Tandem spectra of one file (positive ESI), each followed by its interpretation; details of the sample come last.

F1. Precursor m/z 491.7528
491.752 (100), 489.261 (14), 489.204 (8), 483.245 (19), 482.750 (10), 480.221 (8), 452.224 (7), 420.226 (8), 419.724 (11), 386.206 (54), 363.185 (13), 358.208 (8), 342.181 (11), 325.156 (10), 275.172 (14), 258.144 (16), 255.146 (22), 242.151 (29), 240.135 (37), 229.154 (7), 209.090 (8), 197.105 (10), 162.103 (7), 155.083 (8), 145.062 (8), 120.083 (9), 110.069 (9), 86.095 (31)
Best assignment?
Small ions: 86.095 C5H12N+. RT 2.3 min.

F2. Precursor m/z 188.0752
188.075 (100, C8H14NO2S+ precursor), 179.126 (1), 179.068 (1), 171.098 (1), 169.975 (1), 163.974 (1), 159.035 (1), 157.107 (1), 156.031 (1), 147.112 (5), 146.064 (2, C6H12NOS+ (C2H2O lost)), 144.079 (2), 143.072 (2), 142.069 (13, C7H12NS+ (CH2O2 lost)), 131.102 (1), 131.086 (1), 130.088 (2, C6H12NO2+ (C2H2S lost)), 129.112 (1), 129.100 (1), 116.068 (1), 116.052 (1), 114.103 (1), 112.133 (1), 108.053 (1), 86.988 (2), 86.094 (4), 85.029 (2, C4H5O2+), 84.081 (13, C5H10N+)
What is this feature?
Ion formula probably C8H14NO2S+. Likely class: Carboxylic acids and derivatives. Estimated probability 0.53. RT 2.3 min.

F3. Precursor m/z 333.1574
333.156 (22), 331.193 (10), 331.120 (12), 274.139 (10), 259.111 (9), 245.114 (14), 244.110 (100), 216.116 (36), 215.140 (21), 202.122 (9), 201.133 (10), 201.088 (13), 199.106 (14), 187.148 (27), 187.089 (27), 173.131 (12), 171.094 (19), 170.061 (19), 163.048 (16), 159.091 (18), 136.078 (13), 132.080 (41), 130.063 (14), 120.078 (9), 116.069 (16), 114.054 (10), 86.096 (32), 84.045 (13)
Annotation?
Small ions: 116.069 C5H10NO2+, 86.096 C5H12N+. Candidate ion formulas, none certain: C16H21N4O4+ (92% of fragment height). RT 2.3 min.

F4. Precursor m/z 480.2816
480.280 (100, C23H38N5O6+ precursor), 478.260 (8), 478.226 (8), 477.227 (4), 366.222 (4), 366.165 (4, C17H24N3O6+), 365.217 (20, C18H29N4O4+), 363.202 (7, C18H27N4O4+), 338.229 (7), 337.225 (26), 335.210 (5), 268.171 (6, C18H22NO+), 255.136 (4), 252.132 (10), 240.171 (10, C12H22N3O2+), 229.159 (5, C16H21O+), 219.135 (4, C9H19N2O4+), 215.134 (5), 184.152 (7), 183.151 (29, C10H19N2O+), 156.088 (7), 155.083 (40, C7H11N2O2+), 147.114 (4, C6H15N2O2+), 136.077 (4, C8H10NO+), 129.104 (4, C6H13N2O+), 127.085 (3), 120.083 (9, C8H10N+), 116.072 (5, C5H10NO2+)
Identity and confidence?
[M+H]+ of C23H37N5O6; a weak lead is CCC(C)C(NC(=O)C1CCCN1C(=O)CNC(=O)C1CCCN1)C(=O)N1CCCC1C(=O)O or something close to it. Likely class: Polypeptides. Estimated probability 0.52. RT 2.7 min.
Ranked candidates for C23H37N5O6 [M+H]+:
CCC(C)C(NC(=O)C1CCCN1C(=O)CNC(=O)C1CCCN1)C(=O)N1CCCC1C(=O)O: 0.35
CC(C)CC(NC(=O)C1CCCN1C(=O)CNC(=O)C1CCCN1)C(=O)N1CCCC1C(=O)O (in silico): 0.04
something else: 0.61

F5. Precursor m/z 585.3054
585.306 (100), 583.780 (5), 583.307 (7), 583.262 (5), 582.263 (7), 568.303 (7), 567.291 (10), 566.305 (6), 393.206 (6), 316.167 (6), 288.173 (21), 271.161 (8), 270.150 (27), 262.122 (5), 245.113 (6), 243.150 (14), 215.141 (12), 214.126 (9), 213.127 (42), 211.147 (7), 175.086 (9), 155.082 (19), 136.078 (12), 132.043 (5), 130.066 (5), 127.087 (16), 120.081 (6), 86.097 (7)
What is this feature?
Neutral losses: H2O to 567.291. Small ions: 86.097 C5H12N+. RT 2.9 min.

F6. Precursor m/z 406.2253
406.223 (56, C22H32NO6+ precursor), 404.217 (16), 399.211 (8), 398.215 (14), 387.250 (9), 378.191 (7, C20H28NO6+ (C2H4 lost)), 369.244 (7), 367.825 (7), 298.201 (10, C16H28NO4+), 289.104 (8), 270.143 (6), 261.160 (29), 261.115 (7, C15H17O4+), 233.168 (17), 203.123 (7), 201.125 (6), 173.130 (7), 147.117 (7, C11H15+), 143.118 (7), 136.076 (17, C8H10NO+), 131.086 (8, C10H11+), 129.101 (16), 121.084 (9), 120.081 (100, C8H10N+), 116.070 (24, C5H10NO2+), 104.052 (8), 86.095 (29, C5H12N+), 84.078 (8)
Identity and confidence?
Ion formula probably C22H32NO6+. This ion alone may not settle the call. Estimated probability 0.82. RT 3.1 min.

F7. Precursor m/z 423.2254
423.226 (40, C20H31N4O6+ precursor), 421.263 (10), 421.218 (12), 420.723 (10), 407.262 (8), 310.213 (14, C16H28N3O3+), 306.158 (8), 293.139 (9), 292.127 (26, C14H18N3O4+), 279.170 (13), 213.122 (10), 211.146 (23), 199.181 (12, C11H23N2O+), 197.129 (9, C10H17N2O2+), 183.151 (9, C10H19N2O+), 183.117 (8, C14H15+), 171.099 (9), 169.135 (11, C9H17N2O+), 167.082 (11, C8H11N2O2+), 160.099 (8), 159.092 (14, C10H11N2+), 143.120 (12, C7H15N2O+), 131.086 (9, C10H11+), 129.099 (9), 120.080 (100, C8H10N+), 116.070 (18, C5H10NO2+), 86.096 (33, C5H12N+), 84.082 (9, C5H10N+)
What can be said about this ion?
C20H31N4O6+; most likely C20H30N4O6 as [M+H]+. No structure assigned. A better scan would help confirm this. Estimated probability 0.80. RT 3.2 min.
Ranked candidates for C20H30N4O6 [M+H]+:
CC(C)CC(NC(=O)CNC(=O)C(Cc1ccccc1)NC(=O)C(N)CO)C(=O)O (in silico): 0.08
CCC(C)C(NC(=O)CNC(=O)C(Cc1ccccc1)NC(=O)C(N)CO)C(=O)O (in silico): 0.05
something else: 0.87

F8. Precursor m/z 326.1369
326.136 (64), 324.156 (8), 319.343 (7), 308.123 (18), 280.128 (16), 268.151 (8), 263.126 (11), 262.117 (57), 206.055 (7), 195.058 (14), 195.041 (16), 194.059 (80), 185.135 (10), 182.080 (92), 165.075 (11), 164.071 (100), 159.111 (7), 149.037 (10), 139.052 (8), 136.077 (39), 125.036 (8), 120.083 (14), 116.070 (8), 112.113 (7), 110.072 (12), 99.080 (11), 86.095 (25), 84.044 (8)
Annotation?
Neutral losses: CH2O2 to 280.128. Candidate ion formulas, none certain: C14H20N3O6+ (94% of fragment height). The first would be C14H19N3O6 as [M+H]+. Assuming C14H20N3O6+: fragments: 308.123 C14H18N3O5+, 280.128 C13H18N3O4+, 206.055 C9H8N3O3+, 195.058 C12H7N2O+, 195.041 C8H7N2O4+, 194.059 C13H8NO+, 182.080 C9H12NO3+, 164.071 C9H10NO2+, 149.037 C7H5N2O2+, 139.052 C6H7N2O2+, 136.077 C8H10NO+, 125.036 C5H5N2O2+, 120.083 C8H10N+, 116.070 C5H10NO2+, 112.113 C7H14N+, 110.072 C5H8N3+, 99.080 C6H11O+, 86.095 C5H12N+, 84.044 C4H6NO+. RT 3.2 min.

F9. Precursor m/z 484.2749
484.274 (82, C25H42NO6S+ precursor), 482.309 (15), 467.267 (25), 466.264 (100, C25H40NO5S+ (H2O lost)), 448.248 (21, C25H38NO4S+ (2 H2O lost)), 373.213 (19), 372.194 (45), 370.179 (14), 341.243 (14), 324.240 (12), 323.238 (29), 315.237 (15), 300.132 (12), 284.151 (18), 281.227 (13, C21H29+), 229.163 (11, C13H25OS+), 227.180 (36, C17H23+), 211.142 (13), 181.106 (13), 180.104 (20, C10H14NO2+), 175.149 (12, C13H19+), 170.059 (12, C11H8NO+), 158.099 (13), 126.025 (40), 120.080 (24, C8H10N+), 116.068 (16), 86.096 (45, C5H12N+), 84.046 (11, C4H6NO+)
What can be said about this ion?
Ion formula probably C25H42NO6S+. Estimated probability 0.58. RT 3.5 min.

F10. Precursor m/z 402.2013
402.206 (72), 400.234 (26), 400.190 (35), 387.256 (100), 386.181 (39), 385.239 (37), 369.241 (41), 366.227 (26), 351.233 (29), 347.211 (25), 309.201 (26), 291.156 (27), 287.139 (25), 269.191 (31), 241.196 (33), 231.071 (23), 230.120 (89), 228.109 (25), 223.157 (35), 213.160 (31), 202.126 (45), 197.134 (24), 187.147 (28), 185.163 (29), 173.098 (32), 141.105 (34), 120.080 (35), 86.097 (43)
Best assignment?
Neutral losses: HCl to 366.227. Small ions: 141.105 C7H13N2O+, 86.097 C5H12N+. RT 3.7 min.

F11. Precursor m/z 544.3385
544.338 (100, C30H46N3O6+ precursor), 542.352 (3), 542.318 (3), 542.271 (3), 542.233 (3), 541.534 (3), 541.258 (3), 527.324 (5), 526.327 (11, C30H44N3O5+ (H2O lost)), 508.324 (5, C30H42N3O4+ (2 H2O lost)), 473.339 (3, C28H45N2O4+ (C2HNO2 lost)), 328.233 (3), 327.234 (3, C22H31O2+), 263.138 (4), 227.179 (3, C17H23+), 224.177 (3, C12H22N3O+), 193.124 (3, C12H17O2+), 173.136 (3), 156.078 (27, C6H10N3O2+), 150.059 (12), 136.077 (4, C8H10NO+), 132.103 (5, C6H14NO2+), 120.078 (3, C3H10N3O2+), 116.071 (3, C5H10NO2+), 110.070 (5), 104.049 (3, C7H6N+), 86.096 (3, C5H12N+), 81.068 (3)
Best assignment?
Ion formula probably C30H46N3O6+. Estimated probability 0.55. RT 4.1 min.

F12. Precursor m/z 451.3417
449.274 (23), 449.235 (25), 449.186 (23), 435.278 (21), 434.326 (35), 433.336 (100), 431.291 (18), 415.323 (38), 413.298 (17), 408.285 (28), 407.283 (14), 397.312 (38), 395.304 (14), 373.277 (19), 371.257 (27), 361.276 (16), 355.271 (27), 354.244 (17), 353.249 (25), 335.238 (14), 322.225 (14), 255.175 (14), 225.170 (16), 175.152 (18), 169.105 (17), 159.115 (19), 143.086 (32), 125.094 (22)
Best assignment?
Neutral losses: 2 H2O to 415.323, 3 H2O to 397.312. RT 4.5 min.

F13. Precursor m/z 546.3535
546.351 (100, C30H48N3O6+ precursor), 544.382 (4), 529.351 (4), 529.279 (4), 528.337 (12), 528.203 (6), 527.205 (8), 510.334 (20, C30H44N3O4+ (2 H2O lost)), 492.324 (23, C30H42N3O3+ (3 H2O lost)), 447.307 (5), 446.317 (5, C29H40N3O+), 445.299 (6, C27H41O5+), 429.235 (5, C24H33N2O5+), 427.285 (6), 411.221 (7), 373.279 (6), 371.262 (5, C24H35O3+), 355.265 (11, C24H35O2+), 337.261 (5), 319.243 (7, C24H31+), 300.290 (8, C18H38NO2+), 213.166 (4, C16H21+), 211.149 (5, C16H19+), 183.104 (5), 171.119 (5, C13H15+), 156.079 (38), 133.103 (9, C10H13+), 125.095 (6)
Which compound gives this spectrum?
[M+H]+ of C30H47N3O6; a weak lead is His-CA, CC(CCC(=O)NC(Cc1cnc[nH]1)C(=O)O)C1CCC2C3C(O)CC4CC(O)CCC4(C)C3CC(O)C12C or something close to it. Likely class: Steroids and steroid derivatives. Estimated probability 0.58. RT 4.6 min.
Ranked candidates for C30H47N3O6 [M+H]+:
His-CA, CC(CCC(=O)NC(Cc1cnc[nH]1)C(=O)O)C1CCC2C3C(O)CC4CC(O)CCC4(C)C3CC(O)C12C: 0.23
CC(CCC(=O)c1ncc(CC(N)C(=O)O)[nH]1)C1CCC2C3C(O)CC4CC(O)CCC4(C)C3CC(O)C12C: 0.08
something else: 0.69

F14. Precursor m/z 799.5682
785.567 (3), 391.288 (6, C24H39O4+), 389.271 (4), 377.268 (11, C23H37O4+), 374.278 (7), 373.276 (44, C24H37O3+), 371.256 (4), 360.261 (5), 359.259 (46, C23H35O3+), 356.271 (5), 355.264 (30, C24H35O2+), 342.252 (14), 341.250 (100, C23H33O2+), 337.252 (5, C24H33O+), 323.238 (9, C23H31O+), 281.228 (4, C21H29+), 231.139 (4, C15H19O2+), 213.166 (4), 199.149 (4), 159.118 (4), 135.118 (3)
What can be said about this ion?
Ion formula probably C48H79O9+. This ion alone may not settle the call. Estimated probability 0.50. RT 5.2 min.

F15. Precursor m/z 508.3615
508.363 (100, C29H50NO6+ precursor), 506.336 (49), 506.289 (42), 505.311 (21), 491.363 (23), 491.307 (16), 490.355 (92, C29H48NO5+ (H2O lost)), 490.315 (15), 489.338 (34), 473.352 (21), 472.340 (81, C29H46NO4+ (2 H2O lost)), 455.337 (14, C26H47O6+ (C3H3N lost)), 454.330 (73, C29H44NO3+ (3 H2O lost)), 453.328 (22), 373.269 (15), 355.268 (20), 337.253 (34), 273.222 (17, C19H29O+), 225.165 (14, C17H21+), 217.123 (14, C14H17O2+), 203.183 (16), 200.127 (16, C10H18NO3+), 159.117 (27, C12H15+), 151.109 (14), 143.087 (19, C11H11+), 133.106 (17), 118.085 (44, C5H12NO2+), 107.087 (16, C8H11+)
Annotation?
Ion formula probably C29H50NO6+. Likely class: Steroids and steroid derivatives. Estimated probability 0.71. RT 5.5 min.

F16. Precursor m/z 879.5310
783.567 (7), 782.559 (22), 781.561 (52, C48H77O8+ (H2O4S lost)), 409.295 (5), 407.283 (17), 405.269 (7), 391.281 (8, C24H39O4+), 390.274 (23), 389.271 (100), 375.289 (9, C24H39O3+), 374.279 (9), 373.275 (30), 372.265 (10), 371.260 (59), 358.285 (16), 357.280 (48), 355.267 (20), 354.254 (9), 353.250 (32), 343.263 (5, C23H35O2+), 335.239 (10), 211.152 (4, C13H23S+), 201.166 (4), 199.149 (5, C15H19+), 189.128 (5, C13H17O+), 177.130 (4, C9H21OS+), 161.132 (5, C12H17+), 159.119 (4)
Which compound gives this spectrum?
Ion formula probably C48H79O12S+. Estimated probability 0.64. RT 5.6 min.

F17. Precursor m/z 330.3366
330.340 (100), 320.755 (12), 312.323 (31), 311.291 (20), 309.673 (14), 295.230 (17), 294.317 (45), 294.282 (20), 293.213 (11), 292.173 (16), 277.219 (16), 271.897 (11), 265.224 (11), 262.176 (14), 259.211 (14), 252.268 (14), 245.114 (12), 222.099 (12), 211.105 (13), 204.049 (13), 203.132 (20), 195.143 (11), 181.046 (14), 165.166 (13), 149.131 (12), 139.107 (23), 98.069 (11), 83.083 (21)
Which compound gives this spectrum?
Ion formula probably C20H44NO2+. A better scan would help confirm this. Much of the strong signal is not assigned to this ion. RT 6.5 min.

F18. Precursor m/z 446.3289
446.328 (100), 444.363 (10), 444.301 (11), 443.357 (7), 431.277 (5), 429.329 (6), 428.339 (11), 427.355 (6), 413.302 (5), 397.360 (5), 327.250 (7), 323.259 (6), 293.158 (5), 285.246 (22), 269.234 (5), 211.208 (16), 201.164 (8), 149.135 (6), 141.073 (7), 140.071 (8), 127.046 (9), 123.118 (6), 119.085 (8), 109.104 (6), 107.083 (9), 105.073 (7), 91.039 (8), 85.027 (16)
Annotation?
Ion formula probably C27H44NO4+. RT 7.3 min.

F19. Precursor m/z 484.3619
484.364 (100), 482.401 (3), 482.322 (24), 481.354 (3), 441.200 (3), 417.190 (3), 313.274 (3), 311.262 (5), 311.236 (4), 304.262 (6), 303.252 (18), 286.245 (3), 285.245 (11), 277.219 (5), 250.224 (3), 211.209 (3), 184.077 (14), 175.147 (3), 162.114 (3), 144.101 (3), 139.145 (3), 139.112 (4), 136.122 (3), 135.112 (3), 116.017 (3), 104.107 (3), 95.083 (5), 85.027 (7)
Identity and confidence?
Small ions: 135.112 C5H15N2O2+, 104.107 C5H14NO+. RT 7.3 min.

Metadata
Organism or sample type: Mus musculus
Acquired on: maXis
Preparation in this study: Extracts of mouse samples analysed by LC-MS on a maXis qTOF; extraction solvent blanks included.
Run details: model: MUP-uPA
Dataset: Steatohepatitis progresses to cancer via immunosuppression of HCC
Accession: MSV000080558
